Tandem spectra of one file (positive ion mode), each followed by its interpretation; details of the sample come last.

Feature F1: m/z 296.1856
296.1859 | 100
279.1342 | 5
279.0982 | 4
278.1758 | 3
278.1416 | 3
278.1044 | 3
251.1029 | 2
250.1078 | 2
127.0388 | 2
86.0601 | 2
Ion formula probably C16H26NO4+. RT = 1.2 min.
Peak assignments: 86.0601 C4H8NO+; 127.0388 C6H7O3+; 278.1758 C16H24NO3+ loss of H2O; 296.1859 C16H26NO4+ (precursor)

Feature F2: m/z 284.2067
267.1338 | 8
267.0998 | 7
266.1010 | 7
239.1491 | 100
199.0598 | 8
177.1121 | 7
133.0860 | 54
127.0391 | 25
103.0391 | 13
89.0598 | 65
Ion C12H30NO6+, likely [M+NH4]+ of C12H26O6; structure open. RT = 1.3 min.
Peak assignments: 89.0598 C4H9O2+; 103.0391 C4H7O3+; 127.0391 C6H7O3+; 133.0860 C6H13O3+; 239.1491 C10H23O6+ loss of C2H7N

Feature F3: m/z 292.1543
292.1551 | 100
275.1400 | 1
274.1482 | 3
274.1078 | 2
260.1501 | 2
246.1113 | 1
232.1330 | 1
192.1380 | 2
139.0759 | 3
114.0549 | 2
Ion C16H22NO4+, likely [M+H]+ of C16H21NO4; structure open. RT = 1.3 min.
Chance of each structure for C16H21NO4 [M+H]+: 4-cyano-4-(3,4-dimethoxyphenyl)-5-methylhexanoic acid, COc1ccc(C(C#N)(CCC(=O)O)C(C)C)cc1OC: 32%; CCN(CC)c1ccc2c(c1)OC(=O)C(CC(=O)O)C2C: 7%; CCCC1Oc2c(C)cc(C)cc2N(CCC(=O)O)C1=O: 3%; none of these: 58%
Peak assignments: 114.0549 C5H8NO2+; 139.0759 C8H11O2+; 192.1380 C12H18NO+; 232.1330 C14H18NO2+ loss of C2H4O2; 292.1551 C16H22NO4+ (precursor)

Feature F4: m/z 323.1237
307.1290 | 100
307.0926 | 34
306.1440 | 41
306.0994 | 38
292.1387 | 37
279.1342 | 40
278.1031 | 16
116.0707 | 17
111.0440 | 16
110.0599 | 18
Ion formula probably C15H19N2O6+. RT = 1.3 min

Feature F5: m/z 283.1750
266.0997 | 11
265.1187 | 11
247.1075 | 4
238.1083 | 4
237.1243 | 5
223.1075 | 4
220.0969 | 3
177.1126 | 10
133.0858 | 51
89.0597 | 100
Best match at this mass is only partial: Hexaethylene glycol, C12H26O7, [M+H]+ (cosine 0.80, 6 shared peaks). Tentative formulas, best first: C12H27O7+ 0.67. Top candidate: [M+H]+ of C12H26O7. If C12H27O7+: peaks explained: 177.1126 C8H17O4+, 133.0858 C6H13O3+, 89.0597 C4H9O2+. RT = 1.3 min

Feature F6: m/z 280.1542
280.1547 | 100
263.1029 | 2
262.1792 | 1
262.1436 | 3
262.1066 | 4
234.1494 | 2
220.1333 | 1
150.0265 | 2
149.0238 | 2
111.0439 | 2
Composition C15H22NO4+; not identified further. RT = 1.4 min.
Peak assignments: 111.0439 C6H7O2+; 149.0238 C8H5O3+; 220.1333 C13H18NO2+ loss of C2H4O2; 234.1494 C14H20NO2+ loss of CH2O2; 262.1436 C15H20NO3+ loss of H2O; 280.1547 C15H22NO4+ (precursor)

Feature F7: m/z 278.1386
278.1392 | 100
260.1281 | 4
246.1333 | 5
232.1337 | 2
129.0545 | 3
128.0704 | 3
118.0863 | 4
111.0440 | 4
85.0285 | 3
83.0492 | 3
Composition C15H20NO4+; not identified further. RT = 1.4 min.
Peak assignments: 83.0492 C5H7O+; 85.0285 C4H5O2+; 111.0440 C6H7O2+; 118.0863 C5H12NO2+; 128.0704 C6H10NO2+; 129.0545 C6H9O3+; 232.1337 C14H18NO2+ loss of CH2O2; 260.1281 C15H18NO3+ loss of H2O; 278.1392 C15H20NO4+ (precursor)

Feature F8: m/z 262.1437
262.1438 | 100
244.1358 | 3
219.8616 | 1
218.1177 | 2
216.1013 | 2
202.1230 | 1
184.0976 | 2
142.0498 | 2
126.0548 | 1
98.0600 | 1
Ion formula probably C15H20NO3+. RT = 1.4 min.
Chance of each structure for C15H19NO3 [M+H]+: Sterostrein N, CC1(C)CC2C(O)(C1)C(=O)c1cnccc1C2(C)O: 4%; CC1=C2CC34OC3(C)CC3NC34C(C)CC2OC1=O: 4%; O=C1CC2C(=CO1)CCN1C(=O)CC3CCCCC321: 3%; none of these: 89%
Peak assignments: 98.0600 C5H8NO+; 126.0548 C6H8NO2+; 142.0498 C6H8NO3+; 184.0976 C9H14NO3+ loss of C6H6; 202.1230 C13H16NO+ loss of C2H4O2; 216.1013 C13H14NO2+ loss of C2H6O; 218.1177 C13H16NO2+ loss of C2H4O; 262.1438 C15H20NO3+ (precursor)

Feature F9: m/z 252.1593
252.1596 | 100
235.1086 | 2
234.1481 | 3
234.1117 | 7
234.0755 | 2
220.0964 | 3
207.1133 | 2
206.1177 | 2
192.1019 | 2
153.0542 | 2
Ion formula probably C14H22NO3+. RT = 1.4 min.
Peak assignments: 153.0542 C8H9O3+ loss of C6H13N; 192.1019 C11H14NO2+ loss of C3H8O; 206.1177 C12H16NO2+ loss of C2H6O; 234.1481 C14H20NO2+ loss of H2O; 252.1596 C14H22NO3+ (precursor)

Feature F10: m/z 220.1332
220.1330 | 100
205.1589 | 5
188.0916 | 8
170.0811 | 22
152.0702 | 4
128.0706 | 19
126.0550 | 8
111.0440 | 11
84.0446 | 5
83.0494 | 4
Ion C13H18NO2+, likely [M+H]+ of C13H17NO2; structure open. RT = 1.4 min.
Peak assignments: 83.0494 C5H7O+; 84.0446 C4H6NO+; 111.0440 C6H7O2+; 126.0550 C6H8NO2+ loss of C7H10; 128.0706 C6H10NO2+ loss of C7H8; 152.0702 C8H10NO2+ loss of C5H8; 220.1330 C13H18NO2+ (precursor)

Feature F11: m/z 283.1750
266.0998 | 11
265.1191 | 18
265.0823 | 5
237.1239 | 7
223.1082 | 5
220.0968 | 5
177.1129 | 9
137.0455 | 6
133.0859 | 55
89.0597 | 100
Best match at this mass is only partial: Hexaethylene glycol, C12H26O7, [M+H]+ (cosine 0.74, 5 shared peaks). Tentative formulas, best first: C12H27O7+ 0.12. By mass alone: 137.0455 C5H5N4O+, 133.0859 C6H13O3+, 89.0597 C4H9O2+. RT = 1.5 min

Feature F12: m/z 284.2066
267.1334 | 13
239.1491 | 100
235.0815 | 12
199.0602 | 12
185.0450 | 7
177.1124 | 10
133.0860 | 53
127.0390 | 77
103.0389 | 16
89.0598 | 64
Ion C12H30NO6+, likely [M+NH4]+ of C12H26O6; structure open. RT = 1.5 min.
Peak assignments: 89.0598 C4H9O2+; 103.0389 C4H7O3+; 127.0390 C6H7O3+; 133.0860 C6H13O3+; 239.1491 C10H23O6+ loss of C2H7N

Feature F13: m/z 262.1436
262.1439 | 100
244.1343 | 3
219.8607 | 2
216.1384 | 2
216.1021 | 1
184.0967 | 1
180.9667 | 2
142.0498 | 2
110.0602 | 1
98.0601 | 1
Ion C15H20NO3+, likely [M+H]+ of C15H19NO3; structure open. RT = 1.5 min.
Chance of each structure for C15H19NO3 [M+H]+: Ximoprofen, CC(C(=O)O)c1ccc(C2CCCC(=NO)C2)cc1: 16%; CC1=C2CC34OC3(C)CC3NC34C(C)CC2OC1=O: 12%; O=C1CC2C(=CO1)CCN1C(=O)CC3CCCCC321: 8%; O=C1C=C2CCN3C(=O)CC4CCCCC43C2CO1: 3%; none of these: 61%
Peak assignments: 98.0601 C5H8NO+; 110.0602 C6H8NO+; 142.0498 C6H8NO3+; 184.0967 C9H14NO3+ loss of C6H6; 216.1021 C13H14NO2+ loss of C2H6O; 216.1384 C14H18NO+ loss of CH2O2; 244.1343 C15H18NO2+ loss of H2O; 262.1439 C15H20NO3+ (precursor)

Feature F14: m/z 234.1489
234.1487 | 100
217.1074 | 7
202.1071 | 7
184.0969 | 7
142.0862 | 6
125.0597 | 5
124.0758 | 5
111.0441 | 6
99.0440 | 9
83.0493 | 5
Ion formula probably C14H20NO2+. Possibly formed in the source. RT = 1.5 min.
Peak assignments: 83.0493 C5H7O+; 99.0440 C5H7O2+; 111.0441 C6H7O2+; 124.0758 C7H10NO+; 125.0597 C7H9O2+; 142.0862 C7H12NO2+ loss of C7H8; 234.1487 C14H20NO2+ (precursor)

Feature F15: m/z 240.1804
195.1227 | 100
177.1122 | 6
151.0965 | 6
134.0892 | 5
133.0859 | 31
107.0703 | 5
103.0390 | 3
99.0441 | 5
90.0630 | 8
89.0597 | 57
[M+NH4]+ of C10H22O5, probably 3,6,9,12-Tetraoxatetradecan-1-ol, CCOCCOCCOCCOCCO. Class: Organooxygen compounds. RT = 1.5 min.
Chance of each structure for C10H22O5 [M+NH4]+: 3,6,9,12-Tetraoxatetradecan-1-ol, CCOCCOCCOCCOCCO: 72%; none of these: 28%
Peak assignments: 89.0597 C4H9O2+; 99.0441 C5H7O2+; 107.0703 C4H11O3+; 151.0965 C6H15O4+ loss of C4H11NO; 177.1122 C8H17O4+ loss of C2H9NO; 195.1227 C8H19O5+ loss of C2H7N

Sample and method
Source given for the study: Ocean Environmental Samples
MS platform: Q Exactive
Method: Q Exactive LC-MS
Data set: 220420 PlumesBlooms EnvMetabOrbi
